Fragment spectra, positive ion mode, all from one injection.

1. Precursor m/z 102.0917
53.0030,254
58.0659,140 (C3H8N+ loss of C2H4O)
59.0499,1000 (C3H7O+ loss of C2H5N)
60.0451,174 (C2H6NO+ loss of C3H6)
60.0533,72
60.0815,32
61.0292,363
67.9900,33
72.0813,65 (C4H10N+ loss of CH2O)
74.0970,389 (C4H12N+ loss of CO)
84.0815,36
84.0892,46
102.0917,86 (precursor)
Result: Ion formula probably C5H12NO+. (p = 0.90). Eluted at 12.8 min.

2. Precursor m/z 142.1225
58.0659,337 (C3H8N+ loss of C5H8O)
60.0451,76 (C2H6NO+ loss of C6H10)
71.0609,85
72.0450,70 (C3H6NO+ loss of C5H10)
83.0861,96 (C6H11+ loss of C2H5NO)
84.0813,1000 (C5H10N+ loss of C3H6O)
92.0233,114
100.1124,87 (C6H14N+ loss of C2H2O)
142.1225,594 (precursor)
Result: Ion C8H16NO+, likely [M+H]+ of C8H15NO; structure open. (p = 0.71). Eluted at 12.8 min.

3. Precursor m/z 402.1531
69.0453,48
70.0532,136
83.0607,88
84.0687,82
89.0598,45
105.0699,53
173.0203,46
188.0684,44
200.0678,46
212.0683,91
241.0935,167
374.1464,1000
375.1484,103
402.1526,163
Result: Fragments with one fitting formula: 105.0699 C8H9+, 83.0607 C4H7N2+. Ranked ion formulas (unconfirmed): C15H22ClN9NaO+ (91% of fragment height). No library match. Eluted at 12.7 min.

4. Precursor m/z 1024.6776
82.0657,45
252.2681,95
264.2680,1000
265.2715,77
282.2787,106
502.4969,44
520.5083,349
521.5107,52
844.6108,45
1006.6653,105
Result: Ion formula C52H98NO18+; adduct and structure open. Eluted at 12.8 min.

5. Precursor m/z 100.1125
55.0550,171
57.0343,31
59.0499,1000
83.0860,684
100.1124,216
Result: Ion formula C6H14N+; adduct and structure open. Eluted at 12.8 min.

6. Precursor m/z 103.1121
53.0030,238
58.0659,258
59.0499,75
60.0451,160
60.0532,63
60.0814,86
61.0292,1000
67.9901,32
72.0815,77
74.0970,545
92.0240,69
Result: Fragments with one fitting formula: 74.0970 C4H12N+, 72.0815 C4H10N+, 60.0814 C3H10N+. No formula scored well. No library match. Eluted at 12.8 min.

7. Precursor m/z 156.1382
58.0659,1000 (C3H8N+ loss of C6H10O)
70.0657,46 (C4H8N+ loss of C5H10O)
73.0765,86
74.0608,43 (C3H8NO+ loss of C6H10)
92.0205,114
96.0810,70 (C6H10N+ loss of C3H8O)
97.0763,85
98.0968,950 (C6H12N+ loss of C3H6O)
114.9526,176
156.1381,604 (precursor)
Result: Tentatively Triacetonamine, CC1(C)CC(=O)CC(C)(C)N1 (C9H17NO, [M+H]+). (p = 0.66). Eluted at 12.7 min.
Candidates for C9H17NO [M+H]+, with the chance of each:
Triacetonamine, CC1(C)CC(=O)CC(C)(C)N1: 66%
something else: 34%

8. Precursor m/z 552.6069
57.0705,32 (C4H9+)
58.0658,34 (C3H8N+)
59.0611,19
65.9671,17
69.0704,70 (C5H9+)
71.0863,18 (C5H11+)
83.0862,33 (C6H11+)
92.0195,53
92.0250,35
97.1014,18 (C7H13+)
193.9189,15
404.1058,20
534.5988,109 (C37H76N+ loss of H2O)
552.6066,1000 (precursor)
Result: Ion formula probably C37H78NO+. (p = 0.83). Eluted at 12.7 min.
Candidates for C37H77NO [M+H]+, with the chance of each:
heptatriacontan-19-yl(oxido)azanium, CCCCCCCCCCCCCCCCCCC(CCCCCCCCCCCCCCCCCC)[NH2+][O-]: 11%
1-(2-hexadecylnonadecylamino)ethanol, CCCCCCCCCCCCCCCCCC(CCCCCCCCCCCCCCCC)CNC(C)O: 6%
something else: 83%

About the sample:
Organism or sample type: Homo sapiens
MS platform: Q-Exactive MS
Study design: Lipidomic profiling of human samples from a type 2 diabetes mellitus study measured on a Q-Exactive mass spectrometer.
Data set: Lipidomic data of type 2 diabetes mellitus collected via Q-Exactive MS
Keywords: metabolomics
